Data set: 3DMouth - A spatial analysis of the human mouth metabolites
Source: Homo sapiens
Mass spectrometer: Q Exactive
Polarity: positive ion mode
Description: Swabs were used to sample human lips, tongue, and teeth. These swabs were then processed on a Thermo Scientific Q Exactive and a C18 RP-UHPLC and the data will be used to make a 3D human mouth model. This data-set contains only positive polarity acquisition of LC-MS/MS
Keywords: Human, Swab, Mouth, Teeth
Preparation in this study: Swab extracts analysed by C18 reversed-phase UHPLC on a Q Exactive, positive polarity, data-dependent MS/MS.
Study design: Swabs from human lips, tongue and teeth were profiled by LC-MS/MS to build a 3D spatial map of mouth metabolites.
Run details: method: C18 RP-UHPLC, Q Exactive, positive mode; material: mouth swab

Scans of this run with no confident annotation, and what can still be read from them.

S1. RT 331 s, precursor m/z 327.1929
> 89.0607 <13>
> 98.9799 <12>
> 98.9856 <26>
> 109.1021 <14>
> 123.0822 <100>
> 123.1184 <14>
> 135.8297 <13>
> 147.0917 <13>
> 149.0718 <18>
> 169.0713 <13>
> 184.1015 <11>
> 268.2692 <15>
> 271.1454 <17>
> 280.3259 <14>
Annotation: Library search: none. No formula scored well. By mass alone: 147.0917 C9H11N2+, 109.1021 C8H13+, 89.0607 C4H9O2+.

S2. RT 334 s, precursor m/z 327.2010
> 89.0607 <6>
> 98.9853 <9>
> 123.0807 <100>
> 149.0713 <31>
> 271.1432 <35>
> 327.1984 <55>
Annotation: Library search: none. No formula scored well. By mass alone: 123.0807 C8H11O+, 89.0607 C4H9O2+.

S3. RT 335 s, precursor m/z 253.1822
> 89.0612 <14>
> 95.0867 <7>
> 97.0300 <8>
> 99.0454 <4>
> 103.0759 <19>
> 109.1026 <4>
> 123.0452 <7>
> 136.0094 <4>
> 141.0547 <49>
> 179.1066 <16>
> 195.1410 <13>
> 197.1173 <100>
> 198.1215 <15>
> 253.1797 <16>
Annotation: Fragment formulas: 197.1173 C11H17O3+, 141.0547 C7H9O3+, 103.0759 C5H11O2+. Ion formula probably C15H25O3+. Estimated probability 0.76.

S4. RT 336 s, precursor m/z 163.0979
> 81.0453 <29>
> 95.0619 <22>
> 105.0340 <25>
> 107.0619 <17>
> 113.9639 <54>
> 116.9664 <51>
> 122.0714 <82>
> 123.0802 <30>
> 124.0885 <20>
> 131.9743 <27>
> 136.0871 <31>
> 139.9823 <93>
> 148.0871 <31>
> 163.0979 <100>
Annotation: Ion formula probably C8H11N4+. The call may need more than this one scan.

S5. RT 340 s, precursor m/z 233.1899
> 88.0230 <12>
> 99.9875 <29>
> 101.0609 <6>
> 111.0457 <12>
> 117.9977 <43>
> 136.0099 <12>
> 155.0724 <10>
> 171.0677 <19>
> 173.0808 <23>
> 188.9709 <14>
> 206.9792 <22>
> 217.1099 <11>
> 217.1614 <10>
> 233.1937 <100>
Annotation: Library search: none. No formula scored well.

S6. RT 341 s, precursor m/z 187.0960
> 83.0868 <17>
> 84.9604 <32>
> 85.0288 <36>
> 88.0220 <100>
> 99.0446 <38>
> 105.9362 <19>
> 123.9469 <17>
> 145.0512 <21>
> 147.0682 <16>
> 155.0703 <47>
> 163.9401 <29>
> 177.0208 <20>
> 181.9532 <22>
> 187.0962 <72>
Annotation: The ion is C9H15O4+. A better scan would help confirm this.

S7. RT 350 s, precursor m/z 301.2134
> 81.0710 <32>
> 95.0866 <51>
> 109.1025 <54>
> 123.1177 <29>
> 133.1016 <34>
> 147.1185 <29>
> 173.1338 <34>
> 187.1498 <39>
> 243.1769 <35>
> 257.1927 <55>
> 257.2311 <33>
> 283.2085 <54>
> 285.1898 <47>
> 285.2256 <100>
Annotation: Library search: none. No formula scored well. By mass alone: 133.1016 C10H13+, 123.1177 C9H15+, 95.0866 C7H11+.

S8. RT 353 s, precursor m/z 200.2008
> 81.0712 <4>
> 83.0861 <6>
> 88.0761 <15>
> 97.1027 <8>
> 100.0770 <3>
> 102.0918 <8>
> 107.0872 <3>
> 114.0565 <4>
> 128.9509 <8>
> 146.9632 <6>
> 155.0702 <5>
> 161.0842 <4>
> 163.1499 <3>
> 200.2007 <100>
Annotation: The ion is C12H26NO+. A better scan would help confirm this.

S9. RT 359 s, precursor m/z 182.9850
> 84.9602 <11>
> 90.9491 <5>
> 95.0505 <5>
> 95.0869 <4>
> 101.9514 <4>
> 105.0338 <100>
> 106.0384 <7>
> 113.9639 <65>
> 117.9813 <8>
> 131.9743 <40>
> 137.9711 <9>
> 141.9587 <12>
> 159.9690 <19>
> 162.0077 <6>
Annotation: Reads as inorganic or metal-containing ion. Estimated probability 0.80.

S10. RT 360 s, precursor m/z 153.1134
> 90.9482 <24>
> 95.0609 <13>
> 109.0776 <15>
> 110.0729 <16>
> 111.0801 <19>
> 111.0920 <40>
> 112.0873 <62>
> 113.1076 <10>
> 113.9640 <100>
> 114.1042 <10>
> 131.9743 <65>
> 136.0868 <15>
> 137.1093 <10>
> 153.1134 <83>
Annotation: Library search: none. No formula scored well. Losses from the precursor: NH3 to 136.0868. By mass alone: 136.0868 C7H10N3+, 112.0873 C5H10N3+, 111.0920 C6H11N2+, 95.0609 C5H7N2+.

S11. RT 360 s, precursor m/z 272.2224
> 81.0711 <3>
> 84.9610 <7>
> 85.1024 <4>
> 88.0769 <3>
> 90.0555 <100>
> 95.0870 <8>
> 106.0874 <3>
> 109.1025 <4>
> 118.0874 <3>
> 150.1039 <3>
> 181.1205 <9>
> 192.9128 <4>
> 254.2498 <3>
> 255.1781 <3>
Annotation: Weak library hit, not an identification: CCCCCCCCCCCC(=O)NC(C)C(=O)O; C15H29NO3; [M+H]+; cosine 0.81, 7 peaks. Formula candidates: C15H30NO3+ (29% of fragment height). By mass alone: 90.0555 C3H8NO2+.

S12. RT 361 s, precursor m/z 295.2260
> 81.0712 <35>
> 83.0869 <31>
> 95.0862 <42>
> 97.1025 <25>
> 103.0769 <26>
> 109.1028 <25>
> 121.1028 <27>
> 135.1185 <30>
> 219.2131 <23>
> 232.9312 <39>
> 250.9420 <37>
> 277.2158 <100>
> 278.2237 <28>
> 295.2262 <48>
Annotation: The ion is C18H31O3+.

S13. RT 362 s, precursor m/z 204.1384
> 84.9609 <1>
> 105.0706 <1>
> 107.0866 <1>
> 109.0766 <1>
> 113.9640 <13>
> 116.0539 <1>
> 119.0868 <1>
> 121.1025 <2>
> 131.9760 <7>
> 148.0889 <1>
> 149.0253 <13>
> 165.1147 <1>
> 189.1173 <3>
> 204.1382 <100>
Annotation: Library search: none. No formula scored well. By mass alone: 107.0866 C8H11+, 105.0706 C8H9+.

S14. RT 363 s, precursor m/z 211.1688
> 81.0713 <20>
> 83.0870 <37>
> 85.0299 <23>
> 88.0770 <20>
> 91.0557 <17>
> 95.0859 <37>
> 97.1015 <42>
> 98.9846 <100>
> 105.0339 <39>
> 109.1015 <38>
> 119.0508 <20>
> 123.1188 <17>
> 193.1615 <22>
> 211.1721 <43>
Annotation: The ion is C13H23O2+. A better scan would help confirm this.

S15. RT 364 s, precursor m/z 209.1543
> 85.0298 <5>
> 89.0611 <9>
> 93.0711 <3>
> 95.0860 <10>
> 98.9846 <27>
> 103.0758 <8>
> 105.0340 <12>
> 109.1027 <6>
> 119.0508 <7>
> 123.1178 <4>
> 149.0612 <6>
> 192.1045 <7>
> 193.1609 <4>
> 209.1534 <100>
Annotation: Ion formula probably C13H21O2+. The call may need more than this one scan.

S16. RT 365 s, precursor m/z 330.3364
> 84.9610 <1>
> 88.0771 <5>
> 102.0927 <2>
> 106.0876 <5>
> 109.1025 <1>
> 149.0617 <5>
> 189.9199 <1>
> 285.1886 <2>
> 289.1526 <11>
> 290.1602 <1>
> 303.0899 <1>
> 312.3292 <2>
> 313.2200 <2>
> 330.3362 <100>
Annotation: Ion formula probably C20H44NO2+. A better scan would help confirm this.

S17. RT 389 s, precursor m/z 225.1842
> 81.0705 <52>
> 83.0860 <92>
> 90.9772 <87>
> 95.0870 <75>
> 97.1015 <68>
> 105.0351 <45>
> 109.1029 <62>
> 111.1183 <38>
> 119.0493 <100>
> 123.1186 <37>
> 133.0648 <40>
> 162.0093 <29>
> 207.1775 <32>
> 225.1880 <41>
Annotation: The ion is C14H25O2+. Possibly formed in the source.

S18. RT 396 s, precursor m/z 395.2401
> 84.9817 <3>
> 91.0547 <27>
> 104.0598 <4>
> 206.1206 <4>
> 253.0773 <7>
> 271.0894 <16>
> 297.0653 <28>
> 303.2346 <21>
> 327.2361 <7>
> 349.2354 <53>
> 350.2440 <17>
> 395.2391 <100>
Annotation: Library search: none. No formula scored well. Losses from the precursor: CH2O2 to 349.2354. By mass alone: 91.0547 C7H7+. Commonly read as 91.0547 (benzyl or tropylium), though other structures fit.

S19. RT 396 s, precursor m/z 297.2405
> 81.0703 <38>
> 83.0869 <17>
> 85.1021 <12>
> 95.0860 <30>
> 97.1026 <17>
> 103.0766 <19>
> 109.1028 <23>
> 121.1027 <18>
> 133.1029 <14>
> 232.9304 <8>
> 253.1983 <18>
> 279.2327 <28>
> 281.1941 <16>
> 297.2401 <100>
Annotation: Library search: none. No formula scored well. By mass alone: 95.0860 C7H11+, 85.1021 C6H13+, 81.0703 C6H9+.

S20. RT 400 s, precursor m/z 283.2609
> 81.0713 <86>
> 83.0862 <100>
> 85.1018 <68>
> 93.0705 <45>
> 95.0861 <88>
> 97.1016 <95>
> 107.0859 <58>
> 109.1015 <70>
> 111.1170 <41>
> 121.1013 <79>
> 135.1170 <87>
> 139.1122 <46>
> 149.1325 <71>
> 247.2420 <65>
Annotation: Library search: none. No formula scored well. Losses from the precursor: 2 H2O to 247.2420. By mass alone: 83.0862 C6H11+.

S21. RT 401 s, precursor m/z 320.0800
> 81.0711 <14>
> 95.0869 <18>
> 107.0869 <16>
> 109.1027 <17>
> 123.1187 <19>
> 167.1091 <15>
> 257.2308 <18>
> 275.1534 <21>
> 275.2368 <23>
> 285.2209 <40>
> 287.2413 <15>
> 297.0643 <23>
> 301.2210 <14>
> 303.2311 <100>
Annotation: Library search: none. No formula scored well.

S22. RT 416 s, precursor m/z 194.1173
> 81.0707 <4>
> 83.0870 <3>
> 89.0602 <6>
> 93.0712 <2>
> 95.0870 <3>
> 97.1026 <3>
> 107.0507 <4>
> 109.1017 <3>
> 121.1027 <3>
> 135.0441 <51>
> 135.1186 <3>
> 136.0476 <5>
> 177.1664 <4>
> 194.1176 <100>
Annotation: The ion is C11H16NO2+. A better scan would help confirm this. Estimated probability 0.98.

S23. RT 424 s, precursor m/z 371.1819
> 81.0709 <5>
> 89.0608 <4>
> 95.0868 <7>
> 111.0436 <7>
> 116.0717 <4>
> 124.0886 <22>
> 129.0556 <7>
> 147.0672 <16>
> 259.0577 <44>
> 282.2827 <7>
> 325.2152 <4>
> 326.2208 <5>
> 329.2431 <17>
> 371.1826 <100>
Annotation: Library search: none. No formula scored well. By mass alone: 147.0672 C7H7N4+, 129.0556 C6H9O3+, 116.0717 C5H10NO2+.

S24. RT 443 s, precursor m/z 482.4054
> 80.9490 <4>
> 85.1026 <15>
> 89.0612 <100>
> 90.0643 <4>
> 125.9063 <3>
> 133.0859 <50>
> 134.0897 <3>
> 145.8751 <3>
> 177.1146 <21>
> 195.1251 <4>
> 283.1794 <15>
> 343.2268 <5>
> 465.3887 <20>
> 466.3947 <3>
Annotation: The ion is C25H56NO7+. A better scan would help confirm this.

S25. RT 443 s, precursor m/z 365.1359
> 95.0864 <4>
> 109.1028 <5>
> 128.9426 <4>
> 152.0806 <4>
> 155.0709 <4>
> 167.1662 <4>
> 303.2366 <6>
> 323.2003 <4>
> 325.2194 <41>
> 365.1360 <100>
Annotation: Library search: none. No formula scored well. By mass alone: 155.0709 C8H11O3+, 95.0864 C7H11+.

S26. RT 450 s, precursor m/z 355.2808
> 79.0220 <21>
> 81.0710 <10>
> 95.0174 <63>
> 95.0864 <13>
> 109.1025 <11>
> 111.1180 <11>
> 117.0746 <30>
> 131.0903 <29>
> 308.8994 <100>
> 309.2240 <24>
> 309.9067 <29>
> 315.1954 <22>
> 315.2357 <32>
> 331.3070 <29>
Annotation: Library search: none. No formula scored well. By mass alone: 95.0864 C7H11+.

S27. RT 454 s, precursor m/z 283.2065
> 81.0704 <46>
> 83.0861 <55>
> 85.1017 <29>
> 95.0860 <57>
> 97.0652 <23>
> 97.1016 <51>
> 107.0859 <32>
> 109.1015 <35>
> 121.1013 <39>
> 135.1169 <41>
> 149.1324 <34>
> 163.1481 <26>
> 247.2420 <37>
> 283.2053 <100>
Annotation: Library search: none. Formula candidates: C20H27O+ (86% of fragment height). By mass alone: 135.1169 C10H15+, 97.1016 C7H13+, 95.0860 C7H11+, 83.0861 C6H11+, 81.0704 C6H9+.

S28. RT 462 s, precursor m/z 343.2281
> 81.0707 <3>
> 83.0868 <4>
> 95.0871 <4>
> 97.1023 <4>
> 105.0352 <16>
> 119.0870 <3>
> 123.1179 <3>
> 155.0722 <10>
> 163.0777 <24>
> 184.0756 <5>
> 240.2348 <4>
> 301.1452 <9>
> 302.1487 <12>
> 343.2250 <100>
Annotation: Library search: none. No formula scored well. By mass alone: 123.1179 C9H15+, 81.0707 C6H9+.

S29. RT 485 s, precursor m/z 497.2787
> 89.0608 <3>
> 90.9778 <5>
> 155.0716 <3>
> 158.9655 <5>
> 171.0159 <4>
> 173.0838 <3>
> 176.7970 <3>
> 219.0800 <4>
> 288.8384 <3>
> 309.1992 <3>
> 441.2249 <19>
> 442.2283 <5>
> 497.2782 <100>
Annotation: The ion is C28H43NaO4P+. This ion alone may not settle the call.
